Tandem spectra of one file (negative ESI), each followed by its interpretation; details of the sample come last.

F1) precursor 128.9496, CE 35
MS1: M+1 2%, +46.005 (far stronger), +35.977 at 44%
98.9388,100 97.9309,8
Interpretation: Reads as inorganic or metal-containing ion. Elutes at 11.8 min.

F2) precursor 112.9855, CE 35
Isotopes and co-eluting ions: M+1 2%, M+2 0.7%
68.9954,100(CF3-)
Interpretation: Likely Trifluoroacetic acid, O=C(O)C(F)(F)F (C2HF3O2, [M-H]-). Class: Carboxylic acids and derivatives. Elutes at 11.8 min.
Structure candidates for C2HF3O2 [M-H]-, most likely first: Trifluoroacetic acid, O=C(O)C(F)(F)F (0.81); none of these (0.19)

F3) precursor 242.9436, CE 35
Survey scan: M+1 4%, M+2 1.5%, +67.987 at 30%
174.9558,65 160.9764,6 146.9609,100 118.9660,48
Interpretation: Reads as inorganic or metal-containing ion. Elutes at 11.8 min.

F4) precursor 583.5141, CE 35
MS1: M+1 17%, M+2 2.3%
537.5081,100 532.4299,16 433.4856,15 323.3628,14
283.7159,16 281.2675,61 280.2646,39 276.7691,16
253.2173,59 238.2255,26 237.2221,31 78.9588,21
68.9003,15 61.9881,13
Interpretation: Ion formula C35H68NO5-; adduct and structure open. What was isolated is the M+1 isotope of that ion. Elutes at 11.8 min.

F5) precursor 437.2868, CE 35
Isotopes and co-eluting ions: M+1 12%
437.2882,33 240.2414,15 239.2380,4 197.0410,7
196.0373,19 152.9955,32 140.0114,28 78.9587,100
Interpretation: Ion formula C21H43NO6P-; adduct and structure open. What was isolated is the M+1 isotope of that ion. Elutes at 11.9 min.

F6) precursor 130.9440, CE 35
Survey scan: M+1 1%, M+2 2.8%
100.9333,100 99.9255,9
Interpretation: Reads as inorganic or metal-containing ion. Elutes at 11.9 min.

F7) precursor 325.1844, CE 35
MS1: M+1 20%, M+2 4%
325.1841,100(C18H29O3S- (precursor)) 197.0276,2(C9H9O3S-) 184.0199,6(C8H8O3S-•) 183.0119,43(C8H7O3S-)
Interpretation: Tentatively 4-dodecan-6-ylbenzenesulfonic acid, CCCCCCC(CCCCC)c1ccc(S(=O)(=O)O)cc1 or a related isomer (C18H30O3S, [M-H]-). Class: Benzene and substituted derivatives. Elutes at 11.9 min.
Structure candidates for C18H30O3S [M-H]-, most likely first: 4-dodecan-3-ylbenzenesulfonic acid, CCCCCCCCCC(CC)c1ccc(S(=O)(=O)O)cc1 (0.30); 4-dodecan-2-ylbenzenesulfonic acid, CCCCCCCCCCC(C)c1ccc(S(=O)(=O)O)cc1 (0.09); 4-dodecan-6-ylbenzenesulfonic acid, CCCCCCC(CCCCC)c1ccc(S(=O)(=O)O)cc1 (0.03); 4-(4,6,8-trimethylnonan-3-yl)benzenesulfonic acid, CCC(c1ccc(S(=O)(=O)O)cc1)C(C)CC(C)CC(C)C (0.03); none of these (0.55)

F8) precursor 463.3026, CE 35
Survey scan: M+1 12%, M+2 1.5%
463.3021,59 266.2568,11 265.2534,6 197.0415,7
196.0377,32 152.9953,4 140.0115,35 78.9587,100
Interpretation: Probably LPE O-18:2, C23H46NO6P, as [M-H]-. What was isolated is the M+1 isotope of that ion. Elutes at 11.9 min.

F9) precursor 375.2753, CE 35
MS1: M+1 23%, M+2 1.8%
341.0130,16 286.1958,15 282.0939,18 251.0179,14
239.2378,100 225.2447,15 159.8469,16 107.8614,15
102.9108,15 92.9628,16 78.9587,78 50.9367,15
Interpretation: Ion formula C20H39O6-; adduct and structure open. Much of the strong signal is not assigned to this ion. Elutes at 11.9 min.

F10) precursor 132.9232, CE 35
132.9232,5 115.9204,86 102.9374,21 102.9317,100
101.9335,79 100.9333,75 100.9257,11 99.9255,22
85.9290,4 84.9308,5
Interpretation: Reads as inorganic or metal-containing ion. Elutes at 11.9 min.

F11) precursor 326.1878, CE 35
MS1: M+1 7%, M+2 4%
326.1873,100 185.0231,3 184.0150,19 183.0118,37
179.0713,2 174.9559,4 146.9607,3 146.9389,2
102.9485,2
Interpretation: Tentatively 4-dodecan-6-ylbenzenesulfonic acid, CCCCCCC(CCCCC)c1ccc(S(=O)(=O)O)cc1 or a related isomer (C18H30O3S, [M-H]-). Class: Benzene and substituted derivatives. What was isolated is the M+1 isotope of that ion. Elutes at 11.9 min.

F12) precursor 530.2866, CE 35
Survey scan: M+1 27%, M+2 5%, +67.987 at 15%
462.2986,100(C23H45NO6P-) 401.2462,6(C21H38O5P-) 265.2533,19(C18H33O-) 196.0378,46
152.9955,7 140.0115,38 78.9587,88(O3P-)
Interpretation: Probably LPE O-18:2, C23H46NO6P, as [M-H+HCOONa]-. This ion alone may not settle the call. Elutes at 11.9 min.

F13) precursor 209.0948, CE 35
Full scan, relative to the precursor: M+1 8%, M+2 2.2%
209.0945,21(C8H18O4P- (precursor)) 153.0319,13(C4H10O4P-) 78.9587,100(O3P-)
Interpretation: Tentatively Di-n-butyl phosphate, CCCCOP(=O)(O)OCCCC or a related isomer (C8H19O4P, [M-H]-). Class: Organic phosphoric acids and derivatives. Elutes at 11.9 min.
Structure candidates for C8H19O4P [M-H]-, most likely first: Di-n-butyl phosphate, CCCCOP(=O)(O)OCCCC (0.45); ditert-butyl hydrogen phosphate, CC(C)(C)OP(=O)(O)OC(C)(C)C (0.04); bis(2-methylpropyl) hydrogen phosphate, CC(C)COP(=O)(O)OCC(C)C (0.04); none of these (0.47)

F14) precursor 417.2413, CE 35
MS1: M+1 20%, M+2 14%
417.2408,9(C21H38O6P- (precursor)) 281.2484,100(C18H33O2-) 152.9955,26(C3H6O5P-)
Interpretation: Tentatively CPA(18:1(9Z)/0:0), CCCCCCCCC=CCCCCCCCC(=O)OCC1COP(=O)(O)O1 or a related isomer (C21H39O6P, [M-H]-). Class: Glycerophospholipids. Elutes at 11.9 min.
Structure candidates for C21H39O6P [M-H]-, most likely first: CPA(18:1(9Z)/0:0), CCCCCCCCC=CCCCCCCCC(=O)OCC1COP(=O)(O)O1 (0.65); none of these (0.35)

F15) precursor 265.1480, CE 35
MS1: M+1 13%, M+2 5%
265.1476,44(C12H25O4S- (precursor)) 96.9598,100(HO4S-)
Interpretation: [M-H]- of C12H26O4S; probably Dodecyl sulfate, CCCCCCCCCCCCOS(=O)(=O)O or a near isomer. Class: Organic sulfuric acids and derivatives. Elutes at 11.9 min.
Structure candidates for C12H26O4S [M-H]-, most likely first: Dodecyl sulfate, CCCCCCCCCCCCOS(=O)(=O)O (0.71); none of these (0.29)

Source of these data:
Source: Homo sapiens
MS platform: Thermo Fusion Tribrid Orbitrap
Run details: material: colon biopsy; treatment: none (non-IBD control); clinical group: non-IBD control; factor: Control; sample source: Biopsy; chromatography: Reversed phase; ACQUITY UPLC CSH C18 (100 x 1 mm, 1.7 um)
Dataset: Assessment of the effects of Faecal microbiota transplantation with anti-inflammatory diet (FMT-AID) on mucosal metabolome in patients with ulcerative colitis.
